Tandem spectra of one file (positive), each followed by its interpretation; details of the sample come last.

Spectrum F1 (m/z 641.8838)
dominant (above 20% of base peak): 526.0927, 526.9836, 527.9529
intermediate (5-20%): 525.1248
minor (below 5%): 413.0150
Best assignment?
Likely inorganic or metal-containing ion. Confidence 0.80. Retention time: 575 s. CE 35.

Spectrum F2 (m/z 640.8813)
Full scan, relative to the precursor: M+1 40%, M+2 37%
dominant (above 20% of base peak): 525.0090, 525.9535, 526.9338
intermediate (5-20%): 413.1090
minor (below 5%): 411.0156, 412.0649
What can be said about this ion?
Likely inorganic or metal-containing ion. Confidence 0.65. Retention time: 592 s. CE 35.

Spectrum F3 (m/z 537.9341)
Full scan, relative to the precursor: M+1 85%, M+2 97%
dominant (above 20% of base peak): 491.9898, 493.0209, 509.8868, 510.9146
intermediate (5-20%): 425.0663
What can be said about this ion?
Likely inorganic or metal-containing ion. A better scan would help confirm this. Confidence 0.78. Retention time: 602 s. CE 35.

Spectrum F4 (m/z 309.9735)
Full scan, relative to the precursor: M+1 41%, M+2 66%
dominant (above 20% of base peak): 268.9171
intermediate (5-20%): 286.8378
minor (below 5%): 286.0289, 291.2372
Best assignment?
Likely inorganic or metal-containing ion. Confidence 0.65. Retention time: 618 s. CE 35.

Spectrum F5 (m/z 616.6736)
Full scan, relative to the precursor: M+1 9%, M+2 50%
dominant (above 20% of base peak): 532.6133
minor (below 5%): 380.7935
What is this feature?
Likely inorganic or metal-containing ion. Confidence 0.65. Retention time: 651 s. CE 35.

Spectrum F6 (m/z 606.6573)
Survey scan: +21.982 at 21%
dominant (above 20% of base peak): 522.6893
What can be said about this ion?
Likely inorganic or metal-containing ion. Confidence 0.65. Retention time: 655 s. CE 35.

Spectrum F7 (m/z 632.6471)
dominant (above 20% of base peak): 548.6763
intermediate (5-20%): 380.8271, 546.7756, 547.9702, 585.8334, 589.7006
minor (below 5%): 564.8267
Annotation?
Likely inorganic or metal-containing ion. Confidence 0.65. Retention time: 661 s. CE 35.

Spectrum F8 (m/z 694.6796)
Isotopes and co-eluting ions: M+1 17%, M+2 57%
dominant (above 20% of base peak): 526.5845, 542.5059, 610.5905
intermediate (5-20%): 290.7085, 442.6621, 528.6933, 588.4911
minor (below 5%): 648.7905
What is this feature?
Likely inorganic or metal-containing ion. Confidence 0.65. Retention time: 670 s. CE 35.

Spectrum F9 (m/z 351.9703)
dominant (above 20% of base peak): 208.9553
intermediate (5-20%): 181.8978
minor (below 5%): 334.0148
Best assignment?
Likely inorganic or metal-containing ion. Confidence 0.65. Retention time: 692 s. CE 35.

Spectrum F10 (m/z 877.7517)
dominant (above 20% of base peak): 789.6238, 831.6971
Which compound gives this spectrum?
Likely multiply charged ion. Another ion of the same compound would help confirm this. Confidence 0.90. The spectrum may be mixed. Retention time: 707 s. CE 35.

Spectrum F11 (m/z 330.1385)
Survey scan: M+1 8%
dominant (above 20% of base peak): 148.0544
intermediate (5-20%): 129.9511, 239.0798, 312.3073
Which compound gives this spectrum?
No confident match or formula. Retention time: 731 s. CE 35.

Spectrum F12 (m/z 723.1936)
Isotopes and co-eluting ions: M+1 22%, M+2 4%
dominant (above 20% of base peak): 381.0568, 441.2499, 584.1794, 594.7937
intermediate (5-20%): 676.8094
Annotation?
Formula candidates: C27H40NaO21+ (score 0.38, explains 73%). Retention time: 766 s. CE 35.

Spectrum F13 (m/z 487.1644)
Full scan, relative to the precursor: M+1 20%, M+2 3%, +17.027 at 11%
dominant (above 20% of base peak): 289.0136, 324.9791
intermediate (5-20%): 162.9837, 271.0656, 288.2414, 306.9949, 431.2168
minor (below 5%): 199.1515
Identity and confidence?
No confident match or formula. Retention time: 777 s. CE 35.

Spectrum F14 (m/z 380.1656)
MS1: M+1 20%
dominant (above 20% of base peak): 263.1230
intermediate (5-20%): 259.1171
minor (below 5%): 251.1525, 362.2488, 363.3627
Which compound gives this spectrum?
Formula candidates: C14H26N3O9+ (score 0.08, explains 37%). Retention time: 838 s. CE 35.

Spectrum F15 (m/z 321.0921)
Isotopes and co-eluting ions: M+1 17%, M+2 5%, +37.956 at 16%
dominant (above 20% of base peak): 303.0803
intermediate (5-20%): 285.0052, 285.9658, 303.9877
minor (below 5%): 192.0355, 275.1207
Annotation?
Formula candidates: C23H13O2+ (score 0.12, explains 32%). Retention time: 843 s. CE 35.

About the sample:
Listed for the study as a whole: Petroselinum crispum, blank sample
Acquired on: LTQ-FT (Thermo Fisher Scientific)
Sample metadata: treatment: cultivation shelf grown; cultivar: Paramount; organism: Petroselinum crispum
Study: LC-MS analysis of parsley
